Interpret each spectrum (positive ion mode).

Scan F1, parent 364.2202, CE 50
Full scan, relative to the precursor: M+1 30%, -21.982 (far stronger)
120.081:25 (C8H10N+) / 157.128:17 / 195.145:19 / 251.137:100 (C11H20N2NaO3+) / 295.367:16 / 364.222:47 (C17H31N3NaO4+ precursor)
ID: C17H31N3NaO4+; most likely C17H31N3O4 as [M+Na]+. No structure assigned. Likely class: Carboxylic acids and derivatives. This scan alone may not settle the call. Confidence 0.92. Eluted at 1.2 min.
Chance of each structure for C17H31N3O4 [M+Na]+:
diprotin A, CCC(C)C(N)C(=O)N1CCCC1C(=O)NC(C(=O)O)C(C)CC, p=0.12
other, p=0.88

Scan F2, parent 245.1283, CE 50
69.070:7 (C5H9+) / 70.065:3 / 86.096:100 (C5H12N+) / 125.070:3 / 132.102:2 / 181.097:6 (C9H13N2O2+ (C5H4 lost))
ID: Tentatively cyclo(L-Phe-D-Pro), O=C1NC(Cc2ccccc2)C(=O)N2CCCC12 or a related isomer (C14H16N2O2, [M+H]+). Confidence 0.64. The spectrum may be mixed. Eluted at 1.2 min.
Chance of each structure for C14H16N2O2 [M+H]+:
cyclo(L-Phe-D-Pro), O=C1NC(Cc2ccccc2)C(=O)N2CCCC12, p=0.44
other, p=0.56

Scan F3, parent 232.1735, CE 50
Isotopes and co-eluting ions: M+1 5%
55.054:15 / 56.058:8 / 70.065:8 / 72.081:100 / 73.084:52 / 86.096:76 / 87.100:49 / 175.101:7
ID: Tentatively ValylIsoleucine, CCC(C)C(NC(=O)C(N)C(C)C)C(=O)O or a related isomer (C11H22N2O3, [M+H]+). Likely class: Carboxylic acids and derivatives. The selected precursor is its M+1 isotope peak. Confidence 0.51. Eluted at 1.2 min.

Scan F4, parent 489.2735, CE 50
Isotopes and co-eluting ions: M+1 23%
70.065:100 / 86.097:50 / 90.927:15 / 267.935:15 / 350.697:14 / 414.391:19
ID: Fragments with one fitting formula: 86.097 C5H12N+, 70.065 C4H8N+. Often a marker: 86.097 (leucine or isoleucine immonium), 70.065 (proline immonium); isomers are possible. Formula: undetermined. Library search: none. Eluted at 1.2 min.

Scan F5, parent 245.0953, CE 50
69.070:7 (C5H9+) / 70.065:3 / 86.096:100 (C5H12N+) / 120.081:2 / 125.071:2 / 181.097:5 (C9H13N2O2+ (CH4OS lost))
ID: C10H17N2O3S+; most likely C10H16N2O3S as [M+H]+. No structure assigned. Likely class: Carboxylic acids and derivatives. Confidence 0.76. The spectrum may be mixed. Eluted at 1.2 min.
Chance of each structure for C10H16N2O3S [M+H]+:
Cyclo(L-Pro-OMet), C[S+]([O-])CCC1NC(=O)C2CCCN2C1=O, p=0.15
other, p=0.85

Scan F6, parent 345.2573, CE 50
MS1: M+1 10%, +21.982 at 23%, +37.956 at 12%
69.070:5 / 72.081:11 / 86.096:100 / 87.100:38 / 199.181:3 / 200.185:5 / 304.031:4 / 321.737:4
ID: Tentatively Leu-Ile-Val, CCC(C)C(NC(=O)C(N)CC(C)C)C(=O)NC(C(=O)O)C(C)C or a related isomer (C17H33N3O4, [M+H]+). The selected precursor is its M+1 isotope peak. Confidence 0.51. Eluted at 1.2 min.

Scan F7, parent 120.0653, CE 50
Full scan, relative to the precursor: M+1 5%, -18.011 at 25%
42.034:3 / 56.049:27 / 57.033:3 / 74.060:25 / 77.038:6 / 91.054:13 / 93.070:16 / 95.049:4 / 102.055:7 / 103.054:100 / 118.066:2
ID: Ion formula C4H10NO3+; adduct and structure open. Eluted at 1.2 min.

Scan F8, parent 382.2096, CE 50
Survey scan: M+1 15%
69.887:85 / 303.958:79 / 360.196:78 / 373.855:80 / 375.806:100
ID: Ion formula C17H33KN3O4+; adduct and structure open. Another ion of the same compound would help confirm this. Much of the strong signal is not assigned to this ion. Eluted at 1.2 min.

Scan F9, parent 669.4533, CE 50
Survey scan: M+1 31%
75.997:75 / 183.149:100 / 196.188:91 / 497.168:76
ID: Best ion formula, uncertain: C33H61N6O8+. This scan alone may not settle the call. Much of the strong signal is not assigned to this ion. Eluted at 1.2 min.

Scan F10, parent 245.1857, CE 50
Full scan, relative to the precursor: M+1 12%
69.070:6 (C5H9+) / 70.065:3 / 86.096:100 (C5H12N+) / 125.071:2 / 132.102:2 / 181.097:5
ID: Tentatively H-Leu-Ile-OH, CCC(C)C(NC(=O)C(N)CC(C)C)C(=O)O or a related isomer (C12H24N2O3, [M+H]+). Likely class: Carboxylic acids and derivatives. Confidence 0.58. Eluted at 1.3 min.

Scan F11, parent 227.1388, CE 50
58.065:5 (C3H8N+) / 68.050:14 (C4H6N+) / 69.070:10 (C5H9+) / 70.065:33 (C4H8N+) / 72.081:5 (C4H10N+) / 82.065:12 (C5H8N+) / 86.060:10 (C4H8NO+) / 86.096:100 (C5H12N+) / 113.071:7 (C5H9N2O+) / 114.055:4 / 124.073:3 / 124.112:4 / 125.071:11 (C6H9N2O+) / 153.139:11 (C9H17N2+ (C2H2O3 lost)) / 181.133:19 (C10H17N2O+ (CH2O2 lost)) / 199.088:6 / 210.132:8 / 227.139:5 (C11H19N2O3+ precursor)
ID: C11H19N2O3+; most likely C11H18N2O3 as [M+H]+. No structure assigned. Likely class: Carboxylic acids and derivatives. Confidence 0.87. The spectrum may be mixed. Eluted at 1.3 min.
Chance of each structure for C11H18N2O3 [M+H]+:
CCC(C)C1NC(=O)C2C(O)CCN2C1=O, p=0.08
CCC(C)C1NC(=O)C2CCC(O)N2C1=O, p=0.05
cyclo(2-Hydroxy-Pro-Leu), CC(C)CC1NC(=O)C2(O)CCCN2C1=O, p=0.04
Staphyloamide A, CCC(C)C1NC(=O)C2(O)CCCN2C1=O, p=0.04
CC(C)CC1NC(=O)C2C(O)CCN2C1=O, p=0.03
other, p=0.76

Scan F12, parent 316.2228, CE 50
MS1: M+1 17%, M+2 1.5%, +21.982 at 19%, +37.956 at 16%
55.054:6 (C4H7+) / 72.081:100 (C4H10N+) / 86.096:7 (C5H12N+) / 146.060:4 / 171.149:15 (C9H19N2O+) / 199.145:2
ID: [M+H]+ of C15H29N3O4; probably CC(C)C(N)C(=O)NC(C(=O)NC(C(=O)O)C(C)C)C(C)C or a near isomer. Likely class: Polypeptides. Confidence 0.77. Eluted at 1.3 min.
Chance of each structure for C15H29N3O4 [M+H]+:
CC(C)C(N)C(=O)NC(C(=O)NC(C(=O)O)C(C)C)C(C)C, p=0.77
other, p=0.23

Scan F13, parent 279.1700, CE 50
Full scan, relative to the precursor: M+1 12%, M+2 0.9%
86.096:25 (C5H12N+) / 93.070:3 / 103.054:7 (C8H7+) / 120.081:100 (C8H10N+)
ID: Tentatively H-Phe-Leu-OH, CC(C)CC(NC(=O)C(N)Cc1ccccc1)C(=O)O or a related isomer (C15H22N2O3, [M+H]+). Likely class: Carboxylic acids and derivatives. Confidence 0.54. Eluted at 1.3 min.

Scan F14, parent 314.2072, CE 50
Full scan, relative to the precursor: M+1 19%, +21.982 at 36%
70.065:100 (C4H8N+) / 72.081:12 (C4H10N+) / 169.133:20 (C9H17N2O+) / 197.127:3 / 225.848:2
ID: Tentatively Pro-Val-Val, CC(C)C(NC(=O)C(NC(=O)C1CCCN1)C(C)C)C(=O)O or a related isomer (C15H27N3O4, [M+H]+). Confidence 0.67. Eluted at 1.3 min.
Chance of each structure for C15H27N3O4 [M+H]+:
Pro-Val-Val, CC(C)C(NC(=O)C(NC(=O)C1CCCN1)C(C)C)C(=O)O, p=0.67
other, p=0.33

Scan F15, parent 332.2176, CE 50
58.065:39 (C3H8N+) / 86.096:3 / 91.054:100 (C7H7+) / 240.268:26
ID: C15H30N3O5+; most likely C15H29N3O5 as [M+H]+. No structure assigned. This scan alone may not settle the call. Confidence 0.92. The spectrum may be mixed. Eluted at 1.3 min.
Chance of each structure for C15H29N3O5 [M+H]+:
Ile-Thr-Val, CCC(C)C(N)C(=O)NC(C(=O)NC(C(=O)O)C(C)C)C(C)O, p=0.45
Leu-Thr-Val, CC(C)CC(N)C(=O)NC(C(=O)NC(C(=O)O)C(C)C)C(C)O, p=0.07
other, p=0.48

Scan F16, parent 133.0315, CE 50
44.979:32 (CHS+ (C4H8O2 lost)) / 49.011:9 (CH5S+ (C4H4O2 lost)) / 57.033:17 (C3H5O+ (C2H4OS lost)) / 58.995:13 (C2H3S+ (C3H6O2 lost)) / 61.010:100 (C2H5S+ (C3H4O2 lost)) / 85.011:12 (C4H5S+ (CH4O2 lost)) / 85.028:16 (C4H5O2+ (CH4S lost)) / 86.097:9 / 87.026:95 (C4H7S+ (CH2O2 lost)) / 87.100:28 / 133.032:24 (C5H9O2S+ precursor)
ID: C5H9O2S+; most likely C5H8O2S as [M+H]+. No structure assigned. Confidence 0.73. The spectrum may be mixed. Eluted at 1.3 min.
Chance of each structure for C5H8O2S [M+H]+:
3-methylsulfanyloxolan-2-one, CSC1CCOC1=O, p=0.19
other, p=0.81

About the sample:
Organism: Escherichia coli
Acquired on: Thermo Orbitrap Exploris 240
Dose: 4x MIC
Strain: clinical isolate
Material: culture supernatant
Time: 4 h
Dataset: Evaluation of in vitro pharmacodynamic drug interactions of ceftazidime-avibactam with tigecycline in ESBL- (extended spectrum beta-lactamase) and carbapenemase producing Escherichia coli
